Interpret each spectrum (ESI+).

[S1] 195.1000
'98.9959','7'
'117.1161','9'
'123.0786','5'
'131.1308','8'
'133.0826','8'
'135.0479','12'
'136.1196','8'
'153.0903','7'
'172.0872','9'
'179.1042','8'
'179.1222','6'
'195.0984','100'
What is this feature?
Best ion formula, uncertain: C9H16NaO3+. A better scan would help confirm this. Elutes at 232 s.

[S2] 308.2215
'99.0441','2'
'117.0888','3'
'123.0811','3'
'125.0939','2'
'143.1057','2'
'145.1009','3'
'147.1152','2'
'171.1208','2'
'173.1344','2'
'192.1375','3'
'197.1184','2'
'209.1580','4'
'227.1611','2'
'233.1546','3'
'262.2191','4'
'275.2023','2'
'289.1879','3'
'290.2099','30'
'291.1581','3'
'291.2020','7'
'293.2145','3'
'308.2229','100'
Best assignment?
Ion C18H30NO3+, likely [M+H]+ of C18H29NO3; structure open. Estimated probability 0.78. Elutes at 233 s.
Assigned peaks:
308.2229 precursor
290.2099 C18H28NO2+ (loss of H2O)
233.1546 C15H21O2+ (loss of C3H9NO)
197.1184 C11H17O3+
192.1375 C12H18NO+
145.1009 C11H13+
143.1057 C8H15O2+
123.0811 C8H11O+
99.0441 C5H7O2+

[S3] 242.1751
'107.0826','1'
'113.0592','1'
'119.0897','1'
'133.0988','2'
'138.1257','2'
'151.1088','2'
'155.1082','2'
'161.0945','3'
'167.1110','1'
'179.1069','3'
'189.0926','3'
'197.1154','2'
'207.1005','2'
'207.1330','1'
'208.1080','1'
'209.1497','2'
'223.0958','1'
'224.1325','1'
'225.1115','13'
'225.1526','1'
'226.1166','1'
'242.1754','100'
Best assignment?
Best ion formula, uncertain: C13H24NO3+. A better scan would help confirm this. Elutes at 218 s.

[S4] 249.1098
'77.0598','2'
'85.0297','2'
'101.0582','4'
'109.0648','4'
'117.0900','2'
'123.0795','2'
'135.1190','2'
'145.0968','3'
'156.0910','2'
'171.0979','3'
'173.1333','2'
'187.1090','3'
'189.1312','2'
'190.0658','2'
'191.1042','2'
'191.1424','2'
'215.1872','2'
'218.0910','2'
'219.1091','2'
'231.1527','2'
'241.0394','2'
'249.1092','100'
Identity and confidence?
Best ion formula, uncertain: C12H18NaO4+. Elutes at 229 s.

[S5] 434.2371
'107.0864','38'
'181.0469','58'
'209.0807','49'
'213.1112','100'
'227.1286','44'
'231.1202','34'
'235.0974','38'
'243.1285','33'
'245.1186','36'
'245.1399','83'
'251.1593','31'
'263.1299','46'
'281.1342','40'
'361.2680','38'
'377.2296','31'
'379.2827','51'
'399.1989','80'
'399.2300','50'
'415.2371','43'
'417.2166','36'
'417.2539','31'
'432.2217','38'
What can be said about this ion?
Mass differences fit H2O + NH3 to 399.1989. Fragments with one fitting formula: 107.0864 C8H11+. Formula: undetermined. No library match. Elutes at 240 s.

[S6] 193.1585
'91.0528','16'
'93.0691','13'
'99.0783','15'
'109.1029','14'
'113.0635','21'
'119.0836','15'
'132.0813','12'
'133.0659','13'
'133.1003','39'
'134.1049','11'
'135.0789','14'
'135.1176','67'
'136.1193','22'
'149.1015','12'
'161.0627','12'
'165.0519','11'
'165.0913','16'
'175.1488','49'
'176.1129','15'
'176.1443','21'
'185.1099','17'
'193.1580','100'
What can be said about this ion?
Ion C13H21O+, likely [M+H]+ of C13H20O; structure open. Elutes at 242 s.

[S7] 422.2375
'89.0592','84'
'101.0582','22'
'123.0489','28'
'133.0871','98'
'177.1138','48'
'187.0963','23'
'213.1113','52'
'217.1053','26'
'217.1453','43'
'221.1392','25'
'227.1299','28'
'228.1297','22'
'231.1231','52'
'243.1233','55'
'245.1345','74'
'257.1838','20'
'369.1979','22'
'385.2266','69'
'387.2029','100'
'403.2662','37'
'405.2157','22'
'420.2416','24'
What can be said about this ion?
Best ion formula, uncertain: C19H36NO9+. This ion alone may not settle the call. Estimated probability 0.69. Elutes at 241 s.
Assigned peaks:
387.2029 C19H31O8+ (loss of H2O + NH3)
243.1233 C12H19O5+
231.1231 C11H19O5+
227.1299 C15H17NO+•
221.1392 C10H21O5+
217.1453 C14H19NO+•
217.1053 C10H17O5+
213.1113 C11H17O4+
187.0963 C9H15O4+
177.1138 C11H15NO+•
133.0871 C6H13O3+
89.0592 C4H9O2+

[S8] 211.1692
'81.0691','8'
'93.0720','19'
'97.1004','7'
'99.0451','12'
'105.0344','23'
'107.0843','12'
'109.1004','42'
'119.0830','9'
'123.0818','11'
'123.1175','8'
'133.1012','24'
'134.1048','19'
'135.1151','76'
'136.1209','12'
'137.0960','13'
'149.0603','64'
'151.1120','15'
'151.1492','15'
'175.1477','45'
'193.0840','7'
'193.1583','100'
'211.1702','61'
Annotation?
Ion C13H23O2+, likely [M+H]+ of C13H22O2; structure open. Estimated probability 0.81. Elutes at 224 s.
Assigned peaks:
211.1702 precursor
193.1583 C13H21O+ (loss of H2O)
175.1477 C13H19+ (loss of 2 H2O)
151.1492 C11H19+ (loss of C2H4O2)
151.1120 C10H15O+ (loss of C3H8O)
137.0960 C9H13O+ (loss of C4H10O)
133.1012 C10H13+ (loss of C3H10O2)
123.1175 C9H15+ (loss of C4H8O2)
109.1004 C8H13+
107.0843 C8H11+
99.0451 C5H7O2+
97.1004 C7H13+
81.0691 C6H9+

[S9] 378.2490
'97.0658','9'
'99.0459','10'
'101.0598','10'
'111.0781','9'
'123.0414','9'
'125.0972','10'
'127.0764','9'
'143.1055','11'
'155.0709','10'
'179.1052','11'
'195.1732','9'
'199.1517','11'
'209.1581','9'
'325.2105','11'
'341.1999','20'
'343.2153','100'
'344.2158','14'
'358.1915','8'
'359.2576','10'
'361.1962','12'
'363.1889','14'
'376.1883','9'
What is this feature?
Best ion formula, uncertain: C18H36NO7+. The call may need more than this one scan. Elutes at 224 s.

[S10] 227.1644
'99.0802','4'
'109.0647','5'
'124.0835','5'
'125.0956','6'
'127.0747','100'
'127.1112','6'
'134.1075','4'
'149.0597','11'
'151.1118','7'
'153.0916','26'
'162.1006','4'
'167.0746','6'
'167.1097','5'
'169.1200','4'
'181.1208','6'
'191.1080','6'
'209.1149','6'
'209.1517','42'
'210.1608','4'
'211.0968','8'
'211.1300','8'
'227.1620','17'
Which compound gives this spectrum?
Ion C13H23O3+, likely [M+H]+ of C13H22O3; structure open. Estimated probability 0.79. Elutes at 218 s.
Assigned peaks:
227.1620 precursor
153.0916 C9H13O2+ (loss of C4H10O)
151.1118 C10H15O+ (loss of C3H8O2)
127.1112 C8H15O+
127.0747 C7H11O2+
125.0956 C8H13O+
109.0647 C7H9O+

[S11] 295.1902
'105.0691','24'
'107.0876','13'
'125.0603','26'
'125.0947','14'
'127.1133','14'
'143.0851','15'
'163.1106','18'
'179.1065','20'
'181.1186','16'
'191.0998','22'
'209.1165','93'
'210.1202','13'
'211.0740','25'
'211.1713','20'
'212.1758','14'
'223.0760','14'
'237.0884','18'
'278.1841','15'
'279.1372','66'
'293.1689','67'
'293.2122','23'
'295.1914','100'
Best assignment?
The ion is C17H27O4+. Elutes at 238 s.

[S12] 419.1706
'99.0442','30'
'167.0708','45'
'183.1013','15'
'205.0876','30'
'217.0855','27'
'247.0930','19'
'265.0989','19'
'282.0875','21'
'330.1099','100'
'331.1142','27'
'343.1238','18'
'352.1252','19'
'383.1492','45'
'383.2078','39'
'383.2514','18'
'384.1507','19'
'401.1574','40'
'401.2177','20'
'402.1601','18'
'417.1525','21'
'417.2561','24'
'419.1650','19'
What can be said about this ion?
Tentatively syringaresinol, COc1cc(C2OCC3C(c4cc(OC)c(O)c(OC)c4)OCC23)cc(OC)c1O or a related isomer (C22H26O8, [M+H]+). Elutes at 236 s.

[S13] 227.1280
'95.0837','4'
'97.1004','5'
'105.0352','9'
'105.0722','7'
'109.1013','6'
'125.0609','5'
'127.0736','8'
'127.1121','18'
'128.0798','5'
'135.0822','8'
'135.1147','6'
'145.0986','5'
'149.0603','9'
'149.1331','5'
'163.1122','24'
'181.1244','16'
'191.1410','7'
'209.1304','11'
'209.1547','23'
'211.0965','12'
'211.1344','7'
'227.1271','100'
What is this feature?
The ion is C12H19O4+. Elutes at 230 s.

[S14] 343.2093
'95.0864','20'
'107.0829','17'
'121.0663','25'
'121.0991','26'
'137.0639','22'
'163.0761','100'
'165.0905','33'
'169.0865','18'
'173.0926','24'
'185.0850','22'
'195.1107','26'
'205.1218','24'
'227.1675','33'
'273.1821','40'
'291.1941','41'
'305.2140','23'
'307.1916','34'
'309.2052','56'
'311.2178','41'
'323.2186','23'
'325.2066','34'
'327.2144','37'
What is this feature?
Best ion formula, uncertain: C18H31O6+. A better scan would help confirm this. Elutes at 240 s.

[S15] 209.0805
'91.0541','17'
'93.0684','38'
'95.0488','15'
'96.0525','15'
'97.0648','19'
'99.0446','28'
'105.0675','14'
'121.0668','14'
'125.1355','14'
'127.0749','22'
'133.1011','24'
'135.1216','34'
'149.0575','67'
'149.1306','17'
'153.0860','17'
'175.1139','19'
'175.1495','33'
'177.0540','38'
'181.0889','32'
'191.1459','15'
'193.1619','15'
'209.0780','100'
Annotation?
Mass differences fit CH4O to 177.0540. Fragments with one fitting formula: 133.1011 C10H13+, 99.0446 C5H7O2+, 91.0541 C7H7+. Commonly read as 91.0541 (benzyl or tropylium), though other structures fit. Formula: undetermined. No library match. Elutes at 239 s.

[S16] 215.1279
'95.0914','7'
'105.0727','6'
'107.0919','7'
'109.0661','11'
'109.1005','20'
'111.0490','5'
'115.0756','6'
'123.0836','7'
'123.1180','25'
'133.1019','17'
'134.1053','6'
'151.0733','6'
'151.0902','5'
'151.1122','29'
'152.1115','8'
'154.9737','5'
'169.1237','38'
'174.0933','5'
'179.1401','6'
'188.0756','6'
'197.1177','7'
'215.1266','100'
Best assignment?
Ion C11H19O4+, likely [M+H]+ of C11H18O4; structure open. Elutes at 236 s.

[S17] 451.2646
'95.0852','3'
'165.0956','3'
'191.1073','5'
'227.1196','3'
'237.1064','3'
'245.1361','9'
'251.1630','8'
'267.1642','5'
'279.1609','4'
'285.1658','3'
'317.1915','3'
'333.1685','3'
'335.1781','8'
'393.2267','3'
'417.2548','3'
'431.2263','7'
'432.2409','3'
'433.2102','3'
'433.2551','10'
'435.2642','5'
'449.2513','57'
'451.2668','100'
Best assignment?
Mass differences fit H2O to 433.2551. Fragments with one fitting formula: 95.0852 C7H11+. Formula: undetermined. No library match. Elutes at 238 s.

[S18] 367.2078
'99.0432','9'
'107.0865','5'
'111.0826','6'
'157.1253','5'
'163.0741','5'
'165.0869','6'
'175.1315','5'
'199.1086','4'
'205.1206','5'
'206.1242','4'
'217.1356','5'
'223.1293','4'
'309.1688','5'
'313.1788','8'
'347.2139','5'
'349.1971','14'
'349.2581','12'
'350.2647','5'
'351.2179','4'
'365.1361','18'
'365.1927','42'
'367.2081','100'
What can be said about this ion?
Best ion formula, uncertain: C18H32NaO6+. A better scan would help confirm this. Elutes at 218 s.

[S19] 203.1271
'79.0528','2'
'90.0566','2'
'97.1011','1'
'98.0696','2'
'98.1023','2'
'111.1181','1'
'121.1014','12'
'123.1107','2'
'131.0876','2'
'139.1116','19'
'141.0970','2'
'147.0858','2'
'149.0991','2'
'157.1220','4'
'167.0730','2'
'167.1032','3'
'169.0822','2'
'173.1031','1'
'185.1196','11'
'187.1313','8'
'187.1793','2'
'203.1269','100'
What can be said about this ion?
The ion is C10H19O4+. A better scan would help confirm this. Elutes at 219 s.

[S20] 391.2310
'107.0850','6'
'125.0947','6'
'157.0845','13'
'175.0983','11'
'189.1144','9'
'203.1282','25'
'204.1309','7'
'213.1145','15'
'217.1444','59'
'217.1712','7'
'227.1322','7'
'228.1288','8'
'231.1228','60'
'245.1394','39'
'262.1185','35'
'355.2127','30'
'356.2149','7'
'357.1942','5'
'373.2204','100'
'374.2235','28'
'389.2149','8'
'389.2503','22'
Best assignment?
Best ion formula, uncertain: C19H35O8+. Elutes at 243 s.
Assigned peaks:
373.2204 C19H33O7+ (loss of H2O)
355.2127 C19H31O6+ (loss of 2 H2O)
245.1394 C12H21O5+
231.1228 C11H19O5+
217.1444 C11H21O4+
203.1282 C10H19O4+
107.0850 C8H11+

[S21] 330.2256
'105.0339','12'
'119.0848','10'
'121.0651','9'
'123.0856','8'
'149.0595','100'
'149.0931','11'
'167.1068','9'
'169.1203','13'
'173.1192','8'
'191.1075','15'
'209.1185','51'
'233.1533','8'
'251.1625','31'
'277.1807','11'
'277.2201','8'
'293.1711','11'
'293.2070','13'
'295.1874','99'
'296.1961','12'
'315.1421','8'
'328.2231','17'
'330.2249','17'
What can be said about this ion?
The ion is C17H32NO5+. A better scan would help confirm this. Elutes at 241 s.

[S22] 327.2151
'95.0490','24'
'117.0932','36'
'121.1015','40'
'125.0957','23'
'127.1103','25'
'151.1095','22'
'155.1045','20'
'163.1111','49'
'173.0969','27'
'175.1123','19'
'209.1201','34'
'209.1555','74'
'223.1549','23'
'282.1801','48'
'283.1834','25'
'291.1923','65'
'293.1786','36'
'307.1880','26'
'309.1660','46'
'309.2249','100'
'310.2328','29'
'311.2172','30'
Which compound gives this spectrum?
Best ion formula, uncertain: C18H31O5+. A better scan would help confirm this. Elutes at 237 s.

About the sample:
Species named by the depositors: Homo sapiens
Acquired on: maXis
Preparation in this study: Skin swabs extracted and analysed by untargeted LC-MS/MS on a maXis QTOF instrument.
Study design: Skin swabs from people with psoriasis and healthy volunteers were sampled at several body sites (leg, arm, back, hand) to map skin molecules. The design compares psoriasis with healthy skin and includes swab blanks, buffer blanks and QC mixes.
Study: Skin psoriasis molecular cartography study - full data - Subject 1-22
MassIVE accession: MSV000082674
